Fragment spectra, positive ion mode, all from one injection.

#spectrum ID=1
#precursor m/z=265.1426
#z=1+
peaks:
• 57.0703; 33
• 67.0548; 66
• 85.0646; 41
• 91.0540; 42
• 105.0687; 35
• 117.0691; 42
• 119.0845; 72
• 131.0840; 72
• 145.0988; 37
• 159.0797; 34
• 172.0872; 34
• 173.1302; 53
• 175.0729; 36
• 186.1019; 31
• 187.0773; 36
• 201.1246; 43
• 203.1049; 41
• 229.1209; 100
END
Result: Neutral losses: 2 H2O to 229.1209, C6H10O4 to 119.0845. Ion C15H21O4+, likely [M+H]+ of C15H20O4; structure open. Retention 742 s.
Possible structures for C15H20O4 [M+H]+ (probability): C=C1C(=O)OCC1CC=C(C)CC1CC(C)C(=O)O1 0.07; CC1=C2CC3(C)C(=CC2(O)OC1=O)CCC(O)C3C 0.03; something else 0.90

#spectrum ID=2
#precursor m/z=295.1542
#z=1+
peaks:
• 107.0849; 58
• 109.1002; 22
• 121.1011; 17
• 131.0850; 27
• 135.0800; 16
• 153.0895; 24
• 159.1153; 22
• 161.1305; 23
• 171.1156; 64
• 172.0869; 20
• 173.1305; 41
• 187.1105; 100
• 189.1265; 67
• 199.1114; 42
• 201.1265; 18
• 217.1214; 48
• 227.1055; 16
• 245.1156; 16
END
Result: Tentative composition C16H23O5+. Retention 750 s.

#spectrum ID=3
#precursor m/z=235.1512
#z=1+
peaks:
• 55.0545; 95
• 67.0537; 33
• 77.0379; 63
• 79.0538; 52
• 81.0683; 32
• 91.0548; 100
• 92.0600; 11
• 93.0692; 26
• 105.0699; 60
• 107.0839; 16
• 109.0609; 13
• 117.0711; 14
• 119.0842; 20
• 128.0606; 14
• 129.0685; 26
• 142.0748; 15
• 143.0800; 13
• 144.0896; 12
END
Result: Neutral losses: C3H9NO2 to 144.0896. By mass alone: 105.0699 C8H9+, 79.0538 C6H7+, 55.0545 C4H7+. Ranked ion formulas (unconfirmed): C15H23S+ (score 0.37, explains 83%); C11H23O5+ (score 0.24, explains 79%). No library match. Retention 766 s.

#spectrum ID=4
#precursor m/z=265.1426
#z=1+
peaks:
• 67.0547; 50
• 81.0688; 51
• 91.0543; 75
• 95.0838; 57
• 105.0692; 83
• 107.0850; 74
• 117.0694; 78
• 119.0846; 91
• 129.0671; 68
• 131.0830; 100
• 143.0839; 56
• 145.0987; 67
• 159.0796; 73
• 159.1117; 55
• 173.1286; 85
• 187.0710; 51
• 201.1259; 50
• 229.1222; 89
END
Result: Neutral losses: 2 H2O to 229.1222, CH2O2 + H2O to 201.1259, C6H10O4 to 119.0846. Ion C15H21O4+, likely [M+H]+ of C15H20O4; structure open. Class: Prenol lipids. Retention 751 s.
Possible structures (probability): C=C1C(=O)OCC1CC=C(C)CC1CC(C)C(=O)O1 as [M+H]+ 0.06; C=C1C(=O)OC2C1CCC(C)C(CCC(=O)O)C2(C)O as [M+H-H2O]+ 0.05; CC1=CCCC(C)C(=O)CC2=C(C)C(=O)OC2(O)C1 as [M+H]+ 0.04; something else 0.85

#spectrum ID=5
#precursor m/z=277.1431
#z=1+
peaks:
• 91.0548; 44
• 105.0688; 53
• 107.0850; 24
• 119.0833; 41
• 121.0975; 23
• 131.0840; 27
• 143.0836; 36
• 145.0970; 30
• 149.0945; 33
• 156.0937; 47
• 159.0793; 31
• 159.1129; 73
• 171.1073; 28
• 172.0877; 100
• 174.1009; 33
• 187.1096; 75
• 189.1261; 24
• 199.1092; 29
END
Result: Tentative composition C16H21O4+. Retention 745 s.

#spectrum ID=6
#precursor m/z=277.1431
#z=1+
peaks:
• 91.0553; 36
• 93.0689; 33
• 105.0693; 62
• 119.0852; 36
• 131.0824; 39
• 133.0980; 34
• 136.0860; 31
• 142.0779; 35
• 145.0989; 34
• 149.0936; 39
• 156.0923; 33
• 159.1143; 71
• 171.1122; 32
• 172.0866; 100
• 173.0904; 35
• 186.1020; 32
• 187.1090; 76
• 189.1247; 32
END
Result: Tentative composition C16H21O4+. Retention 740 s.

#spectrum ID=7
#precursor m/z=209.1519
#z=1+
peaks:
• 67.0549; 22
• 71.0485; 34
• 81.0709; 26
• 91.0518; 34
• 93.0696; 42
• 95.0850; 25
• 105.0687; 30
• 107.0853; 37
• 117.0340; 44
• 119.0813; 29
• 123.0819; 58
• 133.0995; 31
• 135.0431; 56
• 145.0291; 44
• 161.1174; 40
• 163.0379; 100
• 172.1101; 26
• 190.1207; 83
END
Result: Tentative composition C13H21O2+. Much of the strong signal is not assigned to this ion. Retention 767 s.

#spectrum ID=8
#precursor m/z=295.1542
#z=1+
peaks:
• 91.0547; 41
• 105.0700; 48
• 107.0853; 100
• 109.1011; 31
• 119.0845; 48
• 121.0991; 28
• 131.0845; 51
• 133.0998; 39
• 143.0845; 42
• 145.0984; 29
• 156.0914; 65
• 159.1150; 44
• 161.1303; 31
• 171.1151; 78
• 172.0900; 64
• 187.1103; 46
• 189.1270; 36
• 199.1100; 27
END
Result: Ion C16H23O5+, likely [M+H]+ of C16H22O5; structure open. Retention 738 s.

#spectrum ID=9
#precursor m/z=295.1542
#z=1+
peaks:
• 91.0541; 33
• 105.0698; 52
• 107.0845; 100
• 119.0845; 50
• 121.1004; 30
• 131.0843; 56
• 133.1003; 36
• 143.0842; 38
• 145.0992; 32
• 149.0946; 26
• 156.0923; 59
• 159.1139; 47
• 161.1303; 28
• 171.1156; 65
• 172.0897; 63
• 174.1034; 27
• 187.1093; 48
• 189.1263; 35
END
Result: Ion C16H23O5+, likely [M+H]+ of C16H22O5; structure open. Retention 750 s.

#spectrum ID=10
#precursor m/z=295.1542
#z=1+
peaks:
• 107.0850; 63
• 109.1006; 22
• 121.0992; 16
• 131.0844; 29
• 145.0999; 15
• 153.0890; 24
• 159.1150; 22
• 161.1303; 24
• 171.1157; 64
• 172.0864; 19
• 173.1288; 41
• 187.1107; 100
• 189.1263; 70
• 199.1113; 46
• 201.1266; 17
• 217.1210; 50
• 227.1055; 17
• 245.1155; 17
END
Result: Tentative composition C16H23O5+. Retention 744 s.

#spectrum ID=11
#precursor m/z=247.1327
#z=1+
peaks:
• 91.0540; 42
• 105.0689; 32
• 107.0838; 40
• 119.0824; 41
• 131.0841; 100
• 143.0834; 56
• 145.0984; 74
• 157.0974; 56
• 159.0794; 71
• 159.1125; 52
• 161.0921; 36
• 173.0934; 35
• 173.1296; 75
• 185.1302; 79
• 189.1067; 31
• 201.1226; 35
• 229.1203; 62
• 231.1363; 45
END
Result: Ion formula C15H19O3+; adduct and structure open. Retention 754 s.

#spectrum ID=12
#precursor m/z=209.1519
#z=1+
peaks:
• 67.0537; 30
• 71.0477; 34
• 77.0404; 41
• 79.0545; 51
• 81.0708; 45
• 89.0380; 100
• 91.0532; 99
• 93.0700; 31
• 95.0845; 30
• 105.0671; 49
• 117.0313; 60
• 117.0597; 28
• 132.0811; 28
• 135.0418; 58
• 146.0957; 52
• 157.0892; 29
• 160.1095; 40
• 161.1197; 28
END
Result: Tentative composition C13H21O2+. This scan alone may not settle the call. Much of the strong signal is not assigned to this ion. Retention 767 s.

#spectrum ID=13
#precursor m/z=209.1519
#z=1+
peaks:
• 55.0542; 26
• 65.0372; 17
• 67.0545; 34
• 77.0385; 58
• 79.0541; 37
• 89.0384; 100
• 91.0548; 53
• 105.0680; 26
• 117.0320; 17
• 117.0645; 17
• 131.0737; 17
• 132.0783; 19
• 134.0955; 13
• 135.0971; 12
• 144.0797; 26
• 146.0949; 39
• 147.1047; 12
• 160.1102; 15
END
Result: Ion formula C13H21O2+; adduct and structure open. This scan alone may not settle the call. Retention 768 s.

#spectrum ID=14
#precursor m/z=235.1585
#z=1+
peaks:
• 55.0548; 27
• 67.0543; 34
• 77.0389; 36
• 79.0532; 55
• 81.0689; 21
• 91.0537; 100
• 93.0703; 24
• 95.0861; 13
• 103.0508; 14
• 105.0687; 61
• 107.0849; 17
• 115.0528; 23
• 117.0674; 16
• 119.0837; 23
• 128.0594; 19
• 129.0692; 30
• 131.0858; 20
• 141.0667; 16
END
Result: By mass alone: 55.0548 C4H7+. No formula scored well. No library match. Retention 759 s.

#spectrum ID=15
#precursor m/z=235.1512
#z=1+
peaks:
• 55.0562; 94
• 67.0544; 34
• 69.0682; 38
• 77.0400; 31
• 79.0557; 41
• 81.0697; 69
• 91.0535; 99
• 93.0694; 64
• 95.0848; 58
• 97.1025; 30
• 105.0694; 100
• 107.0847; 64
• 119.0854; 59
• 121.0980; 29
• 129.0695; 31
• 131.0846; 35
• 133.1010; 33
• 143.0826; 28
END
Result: Tentative composition C11H23O5+. The call may need more than this one scan. Retention 766 s.

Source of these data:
Organism or sample type: Sarcandra hainanensis
MS platform: 6520B Q-TOF LC/MS
Study design: UPLC-MS/MS profiling of a Sarcandra hainanensis plant extract to discover lindenane sesquiterpenoids. Runs differ only by the precursor m/z range acquired; there is no comparison between experimental groups.
Sample: material: plant extract
Project: UPLC-MS/MS data of Sarcandra hainanensis extract
Repository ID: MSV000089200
